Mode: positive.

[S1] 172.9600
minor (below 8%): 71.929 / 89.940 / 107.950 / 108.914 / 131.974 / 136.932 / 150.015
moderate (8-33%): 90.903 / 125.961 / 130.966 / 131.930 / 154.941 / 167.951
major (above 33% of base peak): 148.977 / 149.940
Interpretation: Likely inorganic or metal-containing ion. (p = 0.80). tR 1.1 min.

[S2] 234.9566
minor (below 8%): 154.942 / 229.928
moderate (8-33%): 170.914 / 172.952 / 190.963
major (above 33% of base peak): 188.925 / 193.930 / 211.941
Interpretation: Likely inorganic or metal-containing ion. (p = 0.80). tR 1.2 min.

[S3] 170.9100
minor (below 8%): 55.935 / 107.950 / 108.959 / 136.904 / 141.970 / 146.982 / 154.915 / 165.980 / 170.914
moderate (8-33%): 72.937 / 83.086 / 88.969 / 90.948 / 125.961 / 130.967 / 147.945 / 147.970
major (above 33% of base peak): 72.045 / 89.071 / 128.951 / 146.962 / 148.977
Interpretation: Likely inorganic or metal-containing ion. (p = 0.80). tR 1.9 min.

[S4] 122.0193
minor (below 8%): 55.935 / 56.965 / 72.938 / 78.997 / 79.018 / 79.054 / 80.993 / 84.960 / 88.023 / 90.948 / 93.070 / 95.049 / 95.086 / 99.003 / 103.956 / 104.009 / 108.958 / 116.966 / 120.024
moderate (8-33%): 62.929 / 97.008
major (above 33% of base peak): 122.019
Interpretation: Unassigned. tR 1.9 min.

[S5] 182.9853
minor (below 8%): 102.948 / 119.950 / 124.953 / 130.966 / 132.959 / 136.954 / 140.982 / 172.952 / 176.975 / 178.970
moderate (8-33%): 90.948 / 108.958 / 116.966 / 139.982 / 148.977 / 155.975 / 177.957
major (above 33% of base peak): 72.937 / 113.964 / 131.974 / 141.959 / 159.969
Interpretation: Likely inorganic or metal-containing ion. (p = 0.80). tR 1.1 min.

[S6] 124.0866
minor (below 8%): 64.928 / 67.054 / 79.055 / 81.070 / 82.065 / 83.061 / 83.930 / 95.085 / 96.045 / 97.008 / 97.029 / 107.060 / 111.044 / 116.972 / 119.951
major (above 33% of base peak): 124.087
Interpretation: Likely formula C6H9N3 ([M+H]+, ion C6H10N3+). tR 2.3 min.

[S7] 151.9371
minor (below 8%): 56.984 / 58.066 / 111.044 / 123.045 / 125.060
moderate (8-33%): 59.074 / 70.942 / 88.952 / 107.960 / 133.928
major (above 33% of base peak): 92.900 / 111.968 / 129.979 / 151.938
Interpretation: Likely inorganic or metal-containing ion. (p = 0.80). tR 1.7 min.

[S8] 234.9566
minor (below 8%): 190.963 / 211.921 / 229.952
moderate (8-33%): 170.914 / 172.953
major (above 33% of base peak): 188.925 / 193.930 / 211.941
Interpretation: Likely inorganic or metal-containing ion. (p = 0.80). tR 1.7 min.

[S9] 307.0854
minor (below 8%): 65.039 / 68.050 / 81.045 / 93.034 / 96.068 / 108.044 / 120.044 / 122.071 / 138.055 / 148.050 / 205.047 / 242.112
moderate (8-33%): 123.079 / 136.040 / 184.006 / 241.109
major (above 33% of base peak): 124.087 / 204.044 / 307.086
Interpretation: Likely Cc1cc(C)nc(NS(=O)(=O)c2ccc(NC=O)cc2)n1 (C13H14N4O3S, [M+H]+). Class: Benzene and substituted derivatives. (p = 0.73). tR 2.4 min.
Fragment ions: m/z 307.086 precursor; m/z 241.109 C13H13N4O+ loss of H2O2S; m/z 204.044 C6H10N3O3S+; m/z 184.006 C7H6NO3S+; m/z 148.050 C7H6N3O+; m/z 138.055 C7H8NO2+; m/z 136.040 C7H6NO2+; m/z 124.087 C6H10N3+; m/z 123.079 C6H9N3+•; m/z 122.071 C6H8N3+; m/z 120.044 C7H6NO+; m/z 108.044 C6H6NO+; m/z 93.034 C6H5O+; m/z 68.050 C4H6N+; m/z 65.039 C5H5+
Possible structures for C13H14N4O3S [M+H]+ (probability): Cc1cc(C)nc(NS(=O)(=O)c2ccc(NC=O)cc2)n1 0.73; not listed 0.27

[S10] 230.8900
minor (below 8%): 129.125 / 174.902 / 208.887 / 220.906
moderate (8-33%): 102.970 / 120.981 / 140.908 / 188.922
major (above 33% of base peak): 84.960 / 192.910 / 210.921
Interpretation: Likely inorganic or metal-containing ion. (p = 0.80). tR 1.9 min.

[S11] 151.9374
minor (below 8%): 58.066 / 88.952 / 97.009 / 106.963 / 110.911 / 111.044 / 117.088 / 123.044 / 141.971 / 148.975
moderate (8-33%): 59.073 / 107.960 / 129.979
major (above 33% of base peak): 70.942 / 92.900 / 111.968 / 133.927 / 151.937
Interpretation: Likely inorganic or metal-containing ion. (p = 0.80). tR 1.2 min.

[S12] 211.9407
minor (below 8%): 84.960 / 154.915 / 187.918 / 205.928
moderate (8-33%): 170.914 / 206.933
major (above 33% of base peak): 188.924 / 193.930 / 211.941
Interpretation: Likely inorganic or metal-containing ion. (p = 0.80). tR 1.9 min.

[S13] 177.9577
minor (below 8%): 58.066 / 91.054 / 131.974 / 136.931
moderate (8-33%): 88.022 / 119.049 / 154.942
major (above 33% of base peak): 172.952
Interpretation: Likely inorganic or metal-containing ion. (p = 0.80). tR 1.7 min.

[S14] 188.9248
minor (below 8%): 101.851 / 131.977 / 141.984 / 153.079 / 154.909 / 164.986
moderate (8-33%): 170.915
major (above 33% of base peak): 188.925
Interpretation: Likely inorganic or metal-containing ion. (p = 0.65). tR 1.1 min.

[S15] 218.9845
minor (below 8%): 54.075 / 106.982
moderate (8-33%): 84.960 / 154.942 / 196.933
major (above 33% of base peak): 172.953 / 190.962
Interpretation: Likely inorganic or metal-containing ion. (p = 0.80). tR 1.9 min.

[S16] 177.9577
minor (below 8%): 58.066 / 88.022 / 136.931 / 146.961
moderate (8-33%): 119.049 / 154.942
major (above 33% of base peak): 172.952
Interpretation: Likely inorganic or metal-containing ion. (p = 0.80). tR 1.2 min.

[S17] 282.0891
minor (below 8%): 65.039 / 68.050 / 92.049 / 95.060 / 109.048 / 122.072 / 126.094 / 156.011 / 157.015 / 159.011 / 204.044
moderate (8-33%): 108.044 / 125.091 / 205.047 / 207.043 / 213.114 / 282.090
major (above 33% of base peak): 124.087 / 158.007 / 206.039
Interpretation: No confident match or formula. tR 2.3 min.

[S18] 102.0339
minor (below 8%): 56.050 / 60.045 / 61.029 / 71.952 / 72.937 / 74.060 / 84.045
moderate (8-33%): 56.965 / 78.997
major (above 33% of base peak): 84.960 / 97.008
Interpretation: Unknown. tR 1.8 min.

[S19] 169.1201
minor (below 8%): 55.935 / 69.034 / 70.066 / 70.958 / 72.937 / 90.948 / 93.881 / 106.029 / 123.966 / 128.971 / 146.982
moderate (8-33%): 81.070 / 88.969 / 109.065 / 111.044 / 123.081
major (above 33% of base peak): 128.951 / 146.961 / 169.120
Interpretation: Likely inorganic or metal-containing ion. (p = 0.80). tR 2.2 min.

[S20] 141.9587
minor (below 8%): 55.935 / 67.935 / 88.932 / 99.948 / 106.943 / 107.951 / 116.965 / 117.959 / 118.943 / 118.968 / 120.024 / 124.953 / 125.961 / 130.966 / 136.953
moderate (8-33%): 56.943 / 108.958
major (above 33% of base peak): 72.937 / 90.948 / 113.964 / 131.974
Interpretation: Likely inorganic or metal-containing ion. (p = 0.80). tR 2.4 min.

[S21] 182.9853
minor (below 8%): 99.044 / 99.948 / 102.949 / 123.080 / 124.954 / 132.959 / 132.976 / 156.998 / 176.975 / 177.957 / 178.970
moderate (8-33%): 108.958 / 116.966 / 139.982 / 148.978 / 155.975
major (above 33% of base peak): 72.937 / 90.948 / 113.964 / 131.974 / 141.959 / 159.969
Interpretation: Likely inorganic or metal-containing ion. (p = 0.80). tR 1.6 min.

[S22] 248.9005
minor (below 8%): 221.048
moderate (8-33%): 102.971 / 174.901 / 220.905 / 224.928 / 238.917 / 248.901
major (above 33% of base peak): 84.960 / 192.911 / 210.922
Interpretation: Likely inorganic or metal-containing ion. (p = 0.80). tR 1.6 min.

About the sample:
MS platform: Q Exactive
Sample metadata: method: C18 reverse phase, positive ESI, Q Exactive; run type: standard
Data set: ONR Primary Bile acids
